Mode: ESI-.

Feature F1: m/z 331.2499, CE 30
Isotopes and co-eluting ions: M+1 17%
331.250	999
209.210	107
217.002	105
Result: Best ion formula, uncertain: C18H35O5-. This ion alone may not settle the call. Elutes at 295 s.

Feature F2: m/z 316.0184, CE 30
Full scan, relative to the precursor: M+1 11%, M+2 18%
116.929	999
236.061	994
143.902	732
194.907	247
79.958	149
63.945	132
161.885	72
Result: Reads as inorganic or metal-containing ion. Elutes at 296 s.

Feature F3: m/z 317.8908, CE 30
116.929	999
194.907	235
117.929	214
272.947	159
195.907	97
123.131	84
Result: Reads as inorganic or metal-containing ion. Elutes at 300 s.

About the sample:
Acquired on: Thermo Orbitrap Exploris 120
Preparation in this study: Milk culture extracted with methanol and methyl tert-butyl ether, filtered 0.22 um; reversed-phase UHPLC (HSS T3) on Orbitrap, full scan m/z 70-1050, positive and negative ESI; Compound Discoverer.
Run details: strain: isolate DR1; material: sterilized milk culture; group: thermophile; method: negative ion mode; treatment: thermophilic isolate inoculated, 55 C for 48 hours
Project: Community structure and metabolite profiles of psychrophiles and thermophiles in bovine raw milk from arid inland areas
